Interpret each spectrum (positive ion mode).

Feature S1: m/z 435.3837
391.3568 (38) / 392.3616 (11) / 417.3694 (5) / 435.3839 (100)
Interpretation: Ranked ion formulas (unconfirmed): C28H51O3+ (40% of fragment height). Top candidate: [M+H]+ of C28H50O3. It comes off at 10.3 min.

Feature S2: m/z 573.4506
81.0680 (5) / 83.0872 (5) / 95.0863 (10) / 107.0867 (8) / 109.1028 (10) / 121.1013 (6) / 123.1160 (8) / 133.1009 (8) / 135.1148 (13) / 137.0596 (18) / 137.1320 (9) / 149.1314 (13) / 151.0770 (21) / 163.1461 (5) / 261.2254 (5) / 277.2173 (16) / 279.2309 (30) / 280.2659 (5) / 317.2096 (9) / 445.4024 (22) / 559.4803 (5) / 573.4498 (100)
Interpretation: Low-mass fragments fit 137.1320 C10H17+, 133.1009 C10H13+, 121.1013 C9H13+. It comes off at 10.4 min.

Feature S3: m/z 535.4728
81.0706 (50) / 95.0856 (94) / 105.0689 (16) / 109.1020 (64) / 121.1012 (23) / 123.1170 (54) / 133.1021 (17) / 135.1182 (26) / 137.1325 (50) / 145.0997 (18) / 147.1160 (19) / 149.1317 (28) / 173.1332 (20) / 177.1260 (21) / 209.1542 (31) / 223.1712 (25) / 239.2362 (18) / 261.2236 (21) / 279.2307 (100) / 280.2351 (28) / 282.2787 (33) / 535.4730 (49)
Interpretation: Composition C34H63O4+; not identified further. Confidence 0.92. It comes off at 10.6 min.
Peaks: 81.0706 C6H9+ | 95.0856 C7H11+ | 109.1020 C8H13+ | 121.1012 C9H13+ | 123.1170 C9H15+ | 133.1021 C10H13+ | 137.1325 C10H17+ | 149.1317 C11H17+ | 173.1332 C13H17+ | 209.1542 C13H21O2+ | 239.2362 C16H31O+ | 535.4730 precursor

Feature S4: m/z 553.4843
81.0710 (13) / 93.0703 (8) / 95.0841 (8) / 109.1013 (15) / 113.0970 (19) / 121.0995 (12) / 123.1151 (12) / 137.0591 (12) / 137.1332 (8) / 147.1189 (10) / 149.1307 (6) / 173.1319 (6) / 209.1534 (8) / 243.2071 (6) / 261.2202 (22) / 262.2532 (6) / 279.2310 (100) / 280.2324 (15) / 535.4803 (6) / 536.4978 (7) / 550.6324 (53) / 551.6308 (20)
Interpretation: Low-mass fragments fit 109.1013 C8H13+, 93.0703 C7H9+. It comes off at 10.6 min.

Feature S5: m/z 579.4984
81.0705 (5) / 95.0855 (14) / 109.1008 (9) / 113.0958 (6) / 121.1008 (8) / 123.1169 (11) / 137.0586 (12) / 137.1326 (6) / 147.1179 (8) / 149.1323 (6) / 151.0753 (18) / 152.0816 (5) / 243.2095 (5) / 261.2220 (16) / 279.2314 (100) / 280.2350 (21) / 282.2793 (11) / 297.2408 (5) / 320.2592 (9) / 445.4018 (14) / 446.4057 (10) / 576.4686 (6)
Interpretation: Ion formula probably C36H67O5+. Confidence 0.68. It comes off at 10.6 min.
Peaks: 81.0705 C6H9+ | 95.0855 C7H11+ | 109.1008 C8H13+ | 113.0958 C7H13O+ | 121.1008 C9H13+ | 123.1169 C9H15+ | 137.1326 C10H17+ | 147.1179 C11H15+ | 149.1323 C11H17+ | 151.0753 C9H11O2+ | 261.2220 C18H29O+ | 279.2314 C18H31O2+

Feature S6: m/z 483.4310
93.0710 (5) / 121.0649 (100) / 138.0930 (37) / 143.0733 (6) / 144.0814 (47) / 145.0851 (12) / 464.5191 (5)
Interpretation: Tentatively Tryptamide 482.4, CCCCCCCCCCCCCCCCCCCCCC(=O)NCCc1c[nH]c2ccccc12 or a related isomer (C32H54N2O, [M+H]+). Confidence 0.59. It comes off at 10.7 min.
Possible structures for C32H54N2O [M+H]+ (probability): 0.50 Tryptamide 482.4, CCCCCCCCCCCCCCCCCCCCCC(=O)NCCc1c[nH]c2ccccc12 | 0.50 something else
Peaks: 121.0649 C8H9O+ | 144.0814 C10H10N+

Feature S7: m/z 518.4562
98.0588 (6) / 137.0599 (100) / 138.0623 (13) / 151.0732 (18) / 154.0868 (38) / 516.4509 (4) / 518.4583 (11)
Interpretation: Ion formula probably C31H61NNaO3+. Another ion of the same compound would help confirm this. Confidence 0.60. It comes off at 10.7 min.
Peaks: 137.0599 C8H9O2+ | 151.0732 C7H12NaO2+ | 154.0868 C8H12NO2+

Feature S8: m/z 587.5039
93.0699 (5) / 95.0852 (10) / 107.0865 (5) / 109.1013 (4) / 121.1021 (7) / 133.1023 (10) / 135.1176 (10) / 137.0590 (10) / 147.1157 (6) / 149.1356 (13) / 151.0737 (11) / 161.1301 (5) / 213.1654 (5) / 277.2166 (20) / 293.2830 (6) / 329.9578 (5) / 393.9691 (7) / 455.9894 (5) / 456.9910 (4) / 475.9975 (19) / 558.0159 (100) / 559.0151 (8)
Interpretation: Ion formula probably C38H67O4+. Much of the strong signal is not assigned to this ion. It comes off at 10.8 min.

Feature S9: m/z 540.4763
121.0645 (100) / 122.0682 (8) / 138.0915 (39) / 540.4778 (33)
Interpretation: A weak lead: FA 28:2 amide of tyramine, C36H61NO2, [M+H]+. Confidence 0.57. It comes off at 10.9 min.
Peaks: 121.0645 C8H9O+ | 138.0915 C8H12NO+

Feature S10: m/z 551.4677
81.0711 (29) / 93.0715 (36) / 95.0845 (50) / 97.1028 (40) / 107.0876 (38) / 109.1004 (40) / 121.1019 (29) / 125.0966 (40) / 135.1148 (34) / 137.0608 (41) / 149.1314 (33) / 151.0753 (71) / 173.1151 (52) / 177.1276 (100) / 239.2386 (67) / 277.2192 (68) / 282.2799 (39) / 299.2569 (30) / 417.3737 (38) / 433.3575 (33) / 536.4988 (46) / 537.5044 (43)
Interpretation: Ion formula probably C34H63O5+. It comes off at 10.9 min.

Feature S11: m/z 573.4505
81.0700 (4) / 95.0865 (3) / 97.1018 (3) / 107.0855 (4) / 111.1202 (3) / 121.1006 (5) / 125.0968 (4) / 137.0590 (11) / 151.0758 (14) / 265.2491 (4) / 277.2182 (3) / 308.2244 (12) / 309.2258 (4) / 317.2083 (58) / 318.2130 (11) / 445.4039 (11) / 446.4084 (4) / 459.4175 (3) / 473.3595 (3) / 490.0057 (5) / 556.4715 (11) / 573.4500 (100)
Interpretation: Ion formula probably C34H62NaO5+. Another ion of the same compound would help confirm this. Confidence 0.82. It comes off at 10.9 min.
Peaks: 81.0700 C6H9+ | 95.0865 C7H11+ | 97.1018 C7H13+ | 107.0855 C8H11+ | 121.1006 C9H13+ | 125.0968 C8H13O+ | 137.0590 C8H9O2+ | 151.0758 C9H11O2+ | 317.2083 C18H30NaO3+ | 445.4039 C30H53O2+ loss of C4H9NaO3 | 459.4175 C29H56NaO2+ loss of C5H6O3 | 473.3595 C28H50NaO4+ loss of C6H12O | 573.4500 precursor

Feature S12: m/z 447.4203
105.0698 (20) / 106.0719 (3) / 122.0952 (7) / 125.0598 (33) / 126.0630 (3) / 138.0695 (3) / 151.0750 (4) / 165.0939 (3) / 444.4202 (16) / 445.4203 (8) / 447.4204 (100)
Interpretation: Low-mass fragments fit 125.0598 C7H9O2+, 105.0698 C8H9+. It comes off at 11.0 min.

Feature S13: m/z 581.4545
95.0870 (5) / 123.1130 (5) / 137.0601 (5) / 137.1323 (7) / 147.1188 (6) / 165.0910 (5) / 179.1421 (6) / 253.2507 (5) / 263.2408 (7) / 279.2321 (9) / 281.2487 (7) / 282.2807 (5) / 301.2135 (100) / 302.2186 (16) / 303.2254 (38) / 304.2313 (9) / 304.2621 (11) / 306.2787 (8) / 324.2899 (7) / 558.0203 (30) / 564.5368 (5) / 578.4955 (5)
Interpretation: Ion formula probably C36H62NaO4+. Another ion of the same compound would help confirm this. Confidence 0.81. It comes off at 11.1 min.
Peaks: 137.0601 C8H9O2+ | 137.1323 C10H17+ | 165.0910 C10H13O2+ | 279.2321 C18H31O2+ | 281.2487 C18H33O2+ | 301.2135 C18H30NaO2+

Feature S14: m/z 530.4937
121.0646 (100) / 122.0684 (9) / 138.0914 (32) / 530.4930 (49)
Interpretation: Tentatively N-[2-(4-hydroxyphenyl)ethyl]heptacosanamide, CCCCCCCCCCCCCCCCCCCCCCCCCCC(=O)NCCc1ccc(O)cc1 or a related isomer (C35H63NO2, [M+H]+). Class: Phenols. Confidence 0.53. It comes off at 11.6 min.
Possible structures for C35H63NO2 [M+H]+ (probability): 0.53 N-[2-(4-hydroxyphenyl)ethyl]heptacosanamide, CCCCCCCCCCCCCCCCCCCCCCCCCCC(=O)NCCc1ccc(O)cc1 | 0.47 something else
Peaks: 121.0646 C8H9O+ | 138.0914 C8H12NO+ | 530.4930 precursor

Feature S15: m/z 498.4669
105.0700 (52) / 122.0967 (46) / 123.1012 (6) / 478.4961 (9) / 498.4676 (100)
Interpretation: Ion formula probably C34H60NO+. Confidence 0.75. It comes off at 11.6 min.
Peaks: 105.0700 C8H9+ | 122.0967 C8H12N+ | 498.4676 precursor

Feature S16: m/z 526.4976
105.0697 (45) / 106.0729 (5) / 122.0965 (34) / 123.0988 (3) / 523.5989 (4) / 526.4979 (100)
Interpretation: Likely formula C36H63NO ([M+H]+, ion C36H64NO+). Confidence 0.84. It comes off at 12.3 min.
Peaks: 105.0697 C8H9+ | 122.0965 C8H12N+ | 526.4979 precursor

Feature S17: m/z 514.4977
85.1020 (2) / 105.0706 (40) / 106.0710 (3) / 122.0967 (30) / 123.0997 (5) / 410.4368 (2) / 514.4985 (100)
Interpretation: Ranked ion formulas (unconfirmed): C35H64NO+ (71% of fragment height). Top candidate: [M+H]+ of C35H63NO. Assuming C35H64NO+: fragments: 410.4368 C27H56NO+, 122.0967 C8H12N+, 105.0706 C8H9+, 85.1020 C6H13+. It comes off at 12.7 min.

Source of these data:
Source given for the study: food metagenome
Mass spectrometer: maXis
Study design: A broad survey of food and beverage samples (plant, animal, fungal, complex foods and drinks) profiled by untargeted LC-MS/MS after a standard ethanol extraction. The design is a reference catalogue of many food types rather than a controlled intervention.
Food category: food_source_plant
Method: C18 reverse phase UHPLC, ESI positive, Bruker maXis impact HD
Extract: ethanol-water (19:1)
Setting: solid material, frozen
Material: Quinoa_raw
Project: GFOP - Food - Beverage - Data set 1
Repository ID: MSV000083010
